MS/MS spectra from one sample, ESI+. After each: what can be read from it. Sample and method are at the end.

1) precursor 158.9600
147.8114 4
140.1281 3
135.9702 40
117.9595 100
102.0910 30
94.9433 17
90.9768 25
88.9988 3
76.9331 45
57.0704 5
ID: Reads as inorganic or metal-containing ion. Confidence 0.80. tR 9.0 min.

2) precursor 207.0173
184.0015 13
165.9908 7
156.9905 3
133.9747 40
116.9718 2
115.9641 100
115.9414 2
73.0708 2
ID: Reads as inorganic or metal-containing ion. This scan alone may not settle the call. Confidence 0.78. tR 10.3 min.

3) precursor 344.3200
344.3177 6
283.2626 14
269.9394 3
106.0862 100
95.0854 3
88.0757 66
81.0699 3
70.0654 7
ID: Low-mass fragments fit 106.0862 C4H12NO2+, 88.0757 C4H10NO+, 70.0654 C4H8N+. tR 7.1 min.

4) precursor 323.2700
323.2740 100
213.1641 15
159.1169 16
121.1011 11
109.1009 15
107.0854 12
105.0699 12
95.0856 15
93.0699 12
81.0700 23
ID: Low-mass fragments fit 159.1169 C12H15+, 121.1011 C9H13+, 109.1009 C8H13+, 107.0854 C8H11+, 105.0699 C8H9+, 95.0856 C7H11+, 93.0699 C7H9+, 81.0700 C6H9+. Candidate ion formulas, none certain: C19H35N2O2+ (83% of fragment height). tR 6.7 min.

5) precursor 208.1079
208.1082 49 C10H14N3O2+ precursor
190.0976 57 C10H12N3O+ (loss of H2O)
167.0918 32
166.0974 100 C8H12N3O+ (loss of C2H2O)
165.1134 60
149.0713 41 C8H9N2O+ (loss of C2H5NO)
148.0870 27 C8H10N3+ (loss of C2H4O2)
125.0709 26 C6H9N2O+ (loss of C4H5NO)
124.0869 51 C6H10N3+ (loss of C4H4O2)
117.9594 47
ID: C10H14N3O2+; most likely C10H13N3O2 as [M+H]+. No structure assigned. Confidence 0.83. tR 11.7 min.
Ranked candidates for C10H13N3O2 [M+H]+: N-(3-acetamido-5-aminophenyl)acetamide, CC(=O)Nc1cc(N)cc(NC(C)=O)c1: 15% | N-(4-acetamido-3-aminophenyl)acetamide, CC(=O)Nc1ccc(NC(C)=O)c(N)c1: 7% | N-(5-acetyl-2,6-dimethylpyrimidin-4-yl)acetamide, CC(=O)Nc1nc(C)nc(C)c1C(C)=O: 4% | N-(3-acetamido-4-aminophenyl)acetamide, CC(=O)Nc1ccc(N)c(NC(C)=O)c1: 3% | none of these: 71%

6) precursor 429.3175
429.3186 100 C22H46NaO6+ precursor
135.1176 9 C10H15+
125.0963 10 C8H13O+
109.1009 7 C8H13+
107.0856 15 C8H11+
97.1015 8 C7H13+
95.0858 7 C7H11+
83.0858 8 C6H11+
81.0701 16 C6H9+
69.0704 6 C5H9+
ID: Tentative composition C22H46NaO6+. This scan alone may not settle the call. Confidence 0.72. tR 6.8 min.

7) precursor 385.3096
385.3098 100 C26H41O2+ precursor
377.0183 6
125.0964 9 C8H13O+
101.8787 6
97.1010 6 C7H13+
95.0855 9 C7H11+
83.0857 6 C6H11+
81.0699 41 C6H9+
67.0547 7 C5H7+
57.0703 7 C4H9+
ID: Tentative composition C26H41O2+. Confidence 0.83. tR 7.6 min.
Ranked candidates for C26H40O2 [M+H]+: CC(C)CCCC(C)C1CCC2C3C(=O)C4=CC(=O)CCC4(C)C3CCC12C: 16% | CC=C1C(=O)C2C(CCC3(C)C(C(C)CCC)CCC23)C2(C)CCC(=O)CC12: 6% | none of these: 78%

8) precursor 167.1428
167.1428 92 C11H19O+ precursor
149.1325 76 C11H17+ (loss of H2O)
121.1011 47 C9H13+ (loss of C2H6O)
107.0855 59 C8H11+ (loss of C3H8O)
93.0699 51 C7H9+ (loss of C4H10O)
84.9597 100
83.0856 53 C6H11+ (loss of C5H8O)
81.0701 46 C6H9+ (loss of C5H10O)
69.0702 63 C5H9+ (loss of C6H10O)
55.0546 48 C4H7+
ID: Composition C11H19O+; not identified further. Confidence 1.00. tR 7.0 min.

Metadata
Sample origin: Homo sapiens
Mass spectrometer: Q Exactive
Preparation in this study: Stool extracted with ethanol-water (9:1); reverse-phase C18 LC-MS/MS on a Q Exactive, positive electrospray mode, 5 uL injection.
Material: stool
Extract: ethanol-water (9:1)
Treatment: sleep restriction/sleep loss
Time: visit 1
Method: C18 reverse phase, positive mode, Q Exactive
Title: ONR Primary - Stool
Keywords: metabolomics, GNPS, Humans, Sleep
